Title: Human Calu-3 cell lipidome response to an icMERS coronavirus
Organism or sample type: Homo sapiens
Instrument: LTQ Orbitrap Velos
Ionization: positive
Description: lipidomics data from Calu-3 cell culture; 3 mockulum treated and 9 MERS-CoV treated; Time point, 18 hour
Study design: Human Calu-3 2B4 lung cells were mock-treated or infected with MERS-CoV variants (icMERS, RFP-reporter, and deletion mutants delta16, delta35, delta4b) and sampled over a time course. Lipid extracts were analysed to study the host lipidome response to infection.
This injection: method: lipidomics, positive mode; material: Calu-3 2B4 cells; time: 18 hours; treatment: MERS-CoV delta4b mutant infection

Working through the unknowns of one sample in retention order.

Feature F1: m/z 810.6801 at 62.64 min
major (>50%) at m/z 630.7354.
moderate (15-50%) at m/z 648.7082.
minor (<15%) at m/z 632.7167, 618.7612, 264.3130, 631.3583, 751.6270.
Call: The ion is C48H92NO8+. This scan alone may not settle the call. Much of the strong signal is not assigned to this ion.

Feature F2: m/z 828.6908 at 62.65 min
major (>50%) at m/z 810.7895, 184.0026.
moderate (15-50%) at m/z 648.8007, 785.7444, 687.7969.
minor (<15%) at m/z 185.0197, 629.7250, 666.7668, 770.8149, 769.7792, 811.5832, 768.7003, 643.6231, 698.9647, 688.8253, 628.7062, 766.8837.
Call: Tentative composition C48H94NO9+. This scan alone may not settle the call. Much of the strong signal is not assigned to this ion.

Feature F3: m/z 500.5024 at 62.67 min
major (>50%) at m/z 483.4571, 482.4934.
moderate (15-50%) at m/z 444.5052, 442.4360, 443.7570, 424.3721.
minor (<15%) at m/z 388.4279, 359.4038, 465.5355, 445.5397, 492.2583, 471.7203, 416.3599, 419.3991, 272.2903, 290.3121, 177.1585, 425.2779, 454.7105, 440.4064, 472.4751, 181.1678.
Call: Tentative composition C31H66NO3+. Much of the strong signal is not assigned to this ion.

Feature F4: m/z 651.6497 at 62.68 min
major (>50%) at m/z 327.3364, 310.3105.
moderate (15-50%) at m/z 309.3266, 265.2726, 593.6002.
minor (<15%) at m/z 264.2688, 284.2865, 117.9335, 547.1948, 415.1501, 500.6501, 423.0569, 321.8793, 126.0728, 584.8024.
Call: Likely inorganic or metal-containing ion. This scan alone may not settle the call. Confidence 0.78.

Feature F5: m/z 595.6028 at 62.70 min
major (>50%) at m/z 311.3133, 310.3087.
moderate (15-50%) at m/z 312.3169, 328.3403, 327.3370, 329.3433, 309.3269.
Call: Tentative composition C38H77N2O2+. What was isolated is the M+2 isotope of that ion.

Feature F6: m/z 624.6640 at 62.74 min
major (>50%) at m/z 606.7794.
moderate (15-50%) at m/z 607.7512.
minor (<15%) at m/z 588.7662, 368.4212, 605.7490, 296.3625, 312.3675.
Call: Tentative composition C41H86NO2+. This scan alone may not settle the call.

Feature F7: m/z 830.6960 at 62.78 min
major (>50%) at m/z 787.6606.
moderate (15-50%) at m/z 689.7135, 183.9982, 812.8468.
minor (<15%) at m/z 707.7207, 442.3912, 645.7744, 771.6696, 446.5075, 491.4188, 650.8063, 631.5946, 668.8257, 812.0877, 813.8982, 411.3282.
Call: The ion is C48H97NO7P+. This scan alone may not settle the call.

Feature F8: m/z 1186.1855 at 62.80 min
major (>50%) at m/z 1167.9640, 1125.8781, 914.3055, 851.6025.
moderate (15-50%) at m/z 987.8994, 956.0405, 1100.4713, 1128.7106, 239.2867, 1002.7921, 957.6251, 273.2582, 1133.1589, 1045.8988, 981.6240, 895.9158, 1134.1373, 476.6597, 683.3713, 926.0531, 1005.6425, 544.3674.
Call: Tentative composition C76H153N4O4+. Another ion of the same compound would help confirm this. Much of the strong signal is not assigned to this ion.

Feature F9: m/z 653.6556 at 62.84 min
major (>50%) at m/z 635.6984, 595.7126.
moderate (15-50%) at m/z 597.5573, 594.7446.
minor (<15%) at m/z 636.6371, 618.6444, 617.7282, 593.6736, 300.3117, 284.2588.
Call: Likely inorganic or metal-containing ion. Confidence 0.65.

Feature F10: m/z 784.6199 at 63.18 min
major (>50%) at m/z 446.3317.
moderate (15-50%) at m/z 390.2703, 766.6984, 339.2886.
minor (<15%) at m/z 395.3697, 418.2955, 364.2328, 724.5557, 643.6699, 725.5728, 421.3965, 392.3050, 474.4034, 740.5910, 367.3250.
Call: Tentative composition C45H87NO7P+. Much of the strong signal is not assigned to this ion.

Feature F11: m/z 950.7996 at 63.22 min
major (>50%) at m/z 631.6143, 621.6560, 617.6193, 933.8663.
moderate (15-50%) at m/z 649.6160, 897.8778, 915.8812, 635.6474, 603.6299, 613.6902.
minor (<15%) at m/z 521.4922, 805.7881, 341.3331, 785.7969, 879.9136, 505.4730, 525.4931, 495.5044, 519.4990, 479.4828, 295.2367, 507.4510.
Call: The ion is C57H108NO9+. This scan alone may not settle the call.

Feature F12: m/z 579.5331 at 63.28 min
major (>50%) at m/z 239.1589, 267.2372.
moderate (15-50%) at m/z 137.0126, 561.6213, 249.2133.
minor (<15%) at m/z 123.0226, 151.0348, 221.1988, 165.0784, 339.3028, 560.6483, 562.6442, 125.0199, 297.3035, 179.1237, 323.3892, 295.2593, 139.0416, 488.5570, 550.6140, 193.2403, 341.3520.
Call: Tentative composition C37H71O4+. This scan alone may not settle the call.

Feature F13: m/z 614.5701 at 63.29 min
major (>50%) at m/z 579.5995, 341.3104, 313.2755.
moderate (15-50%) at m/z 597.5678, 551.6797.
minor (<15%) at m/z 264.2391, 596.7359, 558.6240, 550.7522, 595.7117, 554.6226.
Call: Tentative composition C37H76NO5+. This scan alone may not settle the call.

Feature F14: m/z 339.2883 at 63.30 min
major (>50%) at m/z 339.2891 [precursor].
minor (<15%) at m/z 95.0852 [C7H11+], 121.1010 [C9H13+], 135.1168 [C10H15+], 97.1009 [C7H13+], 109.1010 [C8H13+], 149.1324 [C11H17+], 265.2524 [C18H33O+ (C3H6O2 lost)], 247.2420 [C18H31+ (C3H8O3 lost)], 111.1167 [C8H15+], 107.0853 [C8H11+], 123.1168 [C9H15+], 93.0695 [C7H9+], 163.1481 [C12H19+], 139.1116 [C9H15O+], 125.0961 [C8H13O+], 97.0645 [C6H9O+], 111.0803 [C7H11O+], 153.1275 [C10H17O+], 165.1637 [C12H21+], 177.1638 [C13H21+], 151.1481 [C11H19+].
Call: Ion C21H39O3+, likely [M+H-H2O]+ of C21H40O4; structure open. Confidence 0.84.

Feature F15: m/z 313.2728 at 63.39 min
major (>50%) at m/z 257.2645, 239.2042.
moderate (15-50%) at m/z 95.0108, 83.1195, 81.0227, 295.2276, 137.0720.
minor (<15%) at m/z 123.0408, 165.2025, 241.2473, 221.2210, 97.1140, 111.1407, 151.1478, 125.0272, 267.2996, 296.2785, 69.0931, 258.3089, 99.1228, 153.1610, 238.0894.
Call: The ion is C19H37O3+. This scan alone may not settle the call. Much of the strong signal is not assigned to this ion.

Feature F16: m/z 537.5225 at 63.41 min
major (>50%) at m/z 282.2790, 95.0852 [C7H11+], 109.1010 [C8H13+], 97.1009 [C7H13+].
moderate (15-50%) at m/z 299.3057, 123.1167 [C9H15+], 239.2369 [C16H31O+], 111.1166 [C8H15+], 137.1327 [C10H17+], 297.2787 [C19H37O2+], 281.2957, 267.2683 [C18H35O+].
minor (<15%) at m/z 257.2471 [C16H33O2+], 99.1165 [C7H15+], 151.1484 [C11H19+], 165.1639 [C12H21+], 447.4186, 125.1323 [C9H17+], 379.3913, 221.2266 [C16H29+], 141.1271 [C9H17O+], 268.2713.
Call: Tentative composition C35H69O3+. Another ion of the same compound would help confirm this. Confidence 0.50.

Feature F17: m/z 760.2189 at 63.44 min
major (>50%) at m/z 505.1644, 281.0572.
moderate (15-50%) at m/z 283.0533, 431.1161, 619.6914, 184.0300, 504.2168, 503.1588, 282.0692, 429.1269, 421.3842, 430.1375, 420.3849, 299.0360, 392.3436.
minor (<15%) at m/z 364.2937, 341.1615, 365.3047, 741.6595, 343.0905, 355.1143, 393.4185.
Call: Likely siloxane background ion. This scan alone may not settle the call. Confidence 0.93.

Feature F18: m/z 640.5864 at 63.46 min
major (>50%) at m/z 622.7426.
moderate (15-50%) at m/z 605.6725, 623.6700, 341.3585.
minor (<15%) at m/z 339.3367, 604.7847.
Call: Tentative composition C39H78NO5+. Much of the strong signal is not assigned to this ion.

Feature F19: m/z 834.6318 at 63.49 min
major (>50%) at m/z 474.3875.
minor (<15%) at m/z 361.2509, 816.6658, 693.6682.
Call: Tentative composition C49H89NO7P+. This scan alone may not settle the call. Confidence 0.89.

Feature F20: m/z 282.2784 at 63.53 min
major (>50%) at m/z 282.2793 [precursor].
moderate (15-50%) at m/z 247.2422 [C18H31+ (H2O + NH3 lost)], 265.2526 [C18H33O+ (NH3 lost)].
minor (<15%) at m/z 97.1009 [C7H13+], 135.1169 [C10H15+], 149.1325 [C11H17+], 114.0912 [C6H12NO+], 111.1167 [C8H15+], 128.1070 [C7H14NO+], 95.0853 [C7H11+], 121.1011 [C9H13+], 163.1481, 109.1010 [C8H13+], 142.1227 [C8H16NO+], 100.0755 [C5H10NO+], 177.1639, 139.1119 [C9H15O+], 125.0961 [C8H13O+], 156.1384 [C9H18NO+], 111.0803 [C7H11O+], 198.1854 [C12H24NO+ (C6H12 lost)], 123.1168 [C9H15+].
Call: A weak lead: FA 18:1 amide, C18H35NO, [M+H]+. Confidence 0.61.

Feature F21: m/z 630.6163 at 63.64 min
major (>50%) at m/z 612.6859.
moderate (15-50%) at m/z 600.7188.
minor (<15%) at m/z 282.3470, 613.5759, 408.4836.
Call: The ion is C42H80NO2+. This scan alone may not settle the call. Much of the strong signal is not assigned to this ion.

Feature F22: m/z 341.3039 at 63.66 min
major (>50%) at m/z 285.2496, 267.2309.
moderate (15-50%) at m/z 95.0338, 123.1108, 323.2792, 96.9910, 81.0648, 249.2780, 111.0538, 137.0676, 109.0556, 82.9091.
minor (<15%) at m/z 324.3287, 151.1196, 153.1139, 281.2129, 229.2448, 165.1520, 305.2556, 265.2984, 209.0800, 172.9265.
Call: Tentative composition C21H41O3+. This scan alone may not settle the call. Much of the strong signal is not assigned to this ion.
